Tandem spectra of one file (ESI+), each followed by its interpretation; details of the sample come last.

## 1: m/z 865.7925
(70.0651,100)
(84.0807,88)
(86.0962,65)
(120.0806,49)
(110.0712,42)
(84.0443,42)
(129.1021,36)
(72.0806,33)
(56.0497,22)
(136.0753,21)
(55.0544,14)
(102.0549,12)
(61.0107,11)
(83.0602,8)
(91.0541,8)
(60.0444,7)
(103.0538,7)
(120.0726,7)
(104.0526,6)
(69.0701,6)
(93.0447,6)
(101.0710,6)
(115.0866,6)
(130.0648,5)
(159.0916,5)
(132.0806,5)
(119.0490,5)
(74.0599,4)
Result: Small ions: 136.0753 C8H10NO+, 130.0648 C9H8N+, 129.1021 C6H13N2O+, 120.0806 C8H10N+, 115.0866 C5H11N2O+, 110.0712 C5H8N3+, 103.0538 C8H7+, 102.0549 C4H8NO2+, 101.0710 C4H9N2O+, 93.0447 C5H5N2+, 91.0541 C7H7+, 86.0962 C5H12N+, 84.0807 C5H10N+, 84.0443 C4H6NO+, 83.0602 C4H7N2+, 72.0806 C4H10N+, 70.0651 C4H8N+, 69.0701 C5H9+, 60.0444 C2H6NO+, 56.0497 C3H6N+, 55.0544 C4H7+. Possible markers: 136.0753 (tyrosine immonium), 120.0806 (phenylalanine immonium), 110.0712 (histidine immonium). It comes off at 5.2 min.

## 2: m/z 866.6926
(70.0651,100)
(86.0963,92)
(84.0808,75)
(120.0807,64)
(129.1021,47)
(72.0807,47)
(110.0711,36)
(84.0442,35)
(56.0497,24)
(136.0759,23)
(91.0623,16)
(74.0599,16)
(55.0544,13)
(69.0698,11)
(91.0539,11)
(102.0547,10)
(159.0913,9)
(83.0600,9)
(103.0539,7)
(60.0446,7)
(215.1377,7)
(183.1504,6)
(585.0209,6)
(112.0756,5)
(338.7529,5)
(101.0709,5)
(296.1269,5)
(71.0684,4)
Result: Small ions: 159.0913 C10H11N2+, 136.0759 C8H10NO+, 129.1021 C6H13N2O+, 120.0807 C8H10N+, 112.0756 C6H10NO+, 110.0711 C5H8N3+, 103.0539 C8H7+, 102.0547 C4H8NO2+, 91.0539 C7H7+, 86.0963 C5H12N+, 84.0808 C5H10N+, 84.0442 C4H6NO+, 83.0600 C4H7N2+, 74.0599 C3H8NO+, 72.0807 C4H10N+, 70.0651 C4H8N+, 69.0698 C5H9+, 60.0446 C2H6NO+, 56.0497 C3H6N+, 55.0544 C4H7+. Possible markers: 136.0759 (tyrosine immonium), 120.0807 (phenylalanine immonium), 110.0711 (histidine immonium). It comes off at 5.2 min.

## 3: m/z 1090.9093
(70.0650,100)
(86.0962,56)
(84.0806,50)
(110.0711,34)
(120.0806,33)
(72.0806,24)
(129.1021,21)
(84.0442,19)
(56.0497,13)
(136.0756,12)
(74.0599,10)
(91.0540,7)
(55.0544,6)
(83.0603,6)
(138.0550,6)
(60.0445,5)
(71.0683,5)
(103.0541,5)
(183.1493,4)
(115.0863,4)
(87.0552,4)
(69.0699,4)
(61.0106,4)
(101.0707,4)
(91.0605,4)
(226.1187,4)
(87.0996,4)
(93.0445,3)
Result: Small ions: 138.0550 C7H8NO2+, 136.0756 C8H10NO+, 129.1021 C6H13N2O+, 120.0806 C8H10N+, 110.0711 C5H8N3+, 103.0541 C8H7+, 91.0540 C7H7+, 86.0962 C5H12N+, 84.0806 C5H10N+, 84.0442 C4H6NO+, 83.0603 C4H7N2+, 74.0599 C3H8NO+, 72.0806 C4H10N+, 70.0650 C4H8N+, 60.0445 C2H6NO+, 56.0497 C3H6N+, 55.0544 C4H7+. Possible markers: 120.0806 (phenylalanine immonium), 110.0711 (histidine immonium), 86.0962 (leucine or isoleucine immonium). It comes off at 5.3 min.

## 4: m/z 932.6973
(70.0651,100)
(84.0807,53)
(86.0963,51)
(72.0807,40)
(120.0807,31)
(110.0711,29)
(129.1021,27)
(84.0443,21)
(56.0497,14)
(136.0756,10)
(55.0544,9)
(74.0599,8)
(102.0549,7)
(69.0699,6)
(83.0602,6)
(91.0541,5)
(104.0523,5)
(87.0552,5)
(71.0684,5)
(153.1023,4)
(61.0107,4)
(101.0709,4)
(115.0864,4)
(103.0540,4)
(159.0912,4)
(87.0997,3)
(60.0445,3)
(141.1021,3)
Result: Small ions: 136.0756 C8H10NO+, 129.1021 C6H13N2O+, 120.0807 C8H10N+, 110.0711 C5H8N3+, 102.0549 C4H8NO2+, 91.0541 C7H7+, 86.0963 C5H12N+, 84.0807 C5H10N+, 84.0443 C4H6NO+, 83.0602 C4H7N2+, 74.0599 C3H8NO+, 72.0807 C4H10N+, 70.0651 C4H8N+, 69.0699 C5H9+, 56.0497 C3H6N+, 55.0544 C4H7+. Possible markers: 120.0807 (phenylalanine immonium), 110.0711 (histidine immonium), 86.0963 (leucine or isoleucine immonium). It comes off at 5.2 min.

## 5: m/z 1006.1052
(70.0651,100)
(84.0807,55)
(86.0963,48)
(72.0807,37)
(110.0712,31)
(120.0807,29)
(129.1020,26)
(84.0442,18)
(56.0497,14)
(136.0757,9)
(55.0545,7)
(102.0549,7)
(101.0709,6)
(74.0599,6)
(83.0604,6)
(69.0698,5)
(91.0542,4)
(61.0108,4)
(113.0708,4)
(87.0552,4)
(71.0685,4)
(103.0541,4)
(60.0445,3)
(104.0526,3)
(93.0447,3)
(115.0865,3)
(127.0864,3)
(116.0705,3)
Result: Small ions: 136.0757 C8H10NO+, 129.1020 C6H13N2O+, 120.0807 C8H10N+, 110.0712 C5H8N3+, 102.0549 C4H8NO2+, 101.0709 C4H9N2O+, 86.0963 C5H12N+, 84.0807 C5H10N+, 84.0442 C4H6NO+, 83.0604 C4H7N2+, 74.0599 C3H8NO+, 72.0807 C4H10N+, 70.0651 C4H8N+, 69.0698 C5H9+, 56.0497 C3H6N+, 55.0545 C4H7+. Possible markers: 120.0807 (phenylalanine immonium), 110.0712 (histidine immonium), 86.0963 (leucine or isoleucine immonium). It comes off at 5.2 min.

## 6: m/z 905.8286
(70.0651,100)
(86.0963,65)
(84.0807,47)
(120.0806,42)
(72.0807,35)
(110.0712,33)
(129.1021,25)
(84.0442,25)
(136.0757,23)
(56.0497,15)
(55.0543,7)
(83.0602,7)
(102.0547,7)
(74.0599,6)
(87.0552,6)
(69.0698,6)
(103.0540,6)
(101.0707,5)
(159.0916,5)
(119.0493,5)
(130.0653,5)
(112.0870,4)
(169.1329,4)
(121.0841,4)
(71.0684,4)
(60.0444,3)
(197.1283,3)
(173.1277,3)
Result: Small ions: 136.0757 C8H10NO+, 129.1021 C6H13N2O+, 120.0806 C8H10N+, 110.0712 C5H8N3+, 103.0540 C8H7+, 102.0547 C4H8NO2+, 87.0552 C3H7N2O+, 86.0963 C5H12N+, 84.0807 C5H10N+, 84.0442 C4H6NO+, 83.0602 C4H7N2+, 74.0599 C3H8NO+, 72.0807 C4H10N+, 70.0651 C4H8N+, 69.0698 C5H9+, 56.0497 C3H6N+, 55.0543 C4H7+. Possible markers: 136.0757 (tyrosine immonium), 120.0806 (phenylalanine immonium), 110.0712 (histidine immonium). It comes off at 5.3 min.

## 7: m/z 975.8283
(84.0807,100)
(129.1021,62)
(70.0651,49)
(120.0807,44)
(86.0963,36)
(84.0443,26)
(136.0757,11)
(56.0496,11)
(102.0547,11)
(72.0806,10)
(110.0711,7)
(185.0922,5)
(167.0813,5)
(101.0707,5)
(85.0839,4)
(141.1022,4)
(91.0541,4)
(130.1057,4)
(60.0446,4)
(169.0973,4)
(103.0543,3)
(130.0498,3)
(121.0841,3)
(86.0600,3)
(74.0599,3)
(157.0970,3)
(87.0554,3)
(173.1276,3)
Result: Small ions: 136.0757 C8H10NO+, 129.1021 C6H13N2O+, 120.0807 C8H10N+, 110.0711 C5H8N3+, 102.0547 C4H8NO2+, 86.0963 C5H12N+, 84.0807 C5H10N+, 84.0443 C4H6NO+, 72.0806 C4H10N+, 70.0651 C4H8N+, 56.0496 C3H6N+. Possible markers: 120.0807 (phenylalanine immonium), 86.0963 (leucine or isoleucine immonium), 84.0807 (lysine or pipecolate immonium). It comes off at 5.2 min.

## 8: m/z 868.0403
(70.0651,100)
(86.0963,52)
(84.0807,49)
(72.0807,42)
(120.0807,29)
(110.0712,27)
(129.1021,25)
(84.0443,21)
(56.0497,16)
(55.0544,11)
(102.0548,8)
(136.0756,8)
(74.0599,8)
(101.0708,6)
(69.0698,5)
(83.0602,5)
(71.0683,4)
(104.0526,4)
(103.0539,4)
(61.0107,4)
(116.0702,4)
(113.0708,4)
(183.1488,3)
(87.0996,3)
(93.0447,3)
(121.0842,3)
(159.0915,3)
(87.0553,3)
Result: Small ions: 136.0756 C8H10NO+, 129.1021 C6H13N2O+, 120.0807 C8H10N+, 110.0712 C5H8N3+, 102.0548 C4H8NO2+, 101.0708 C4H9N2O+, 86.0963 C5H12N+, 84.0807 C5H10N+, 84.0443 C4H6NO+, 74.0599 C3H8NO+, 72.0807 C4H10N+, 70.0651 C4H8N+, 69.0698 C5H9+, 56.0497 C3H6N+, 55.0544 C4H7+. Possible markers: 120.0807 (phenylalanine immonium), 110.0712 (histidine immonium), 86.0963 (leucine or isoleucine immonium). It comes off at 5.2 min.

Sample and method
Organism or sample type: Mus musculus
Mass spectrometer: Q Exactive
Preparation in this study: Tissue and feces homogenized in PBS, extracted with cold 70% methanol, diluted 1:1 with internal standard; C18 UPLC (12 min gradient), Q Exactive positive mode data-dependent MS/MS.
Sample: genotype: wild type; material: kidney; extract: 70% methanol
Project: BAAT knockout mouse metabolome
Tags: Mouse, bile acid, BAAT
Accession: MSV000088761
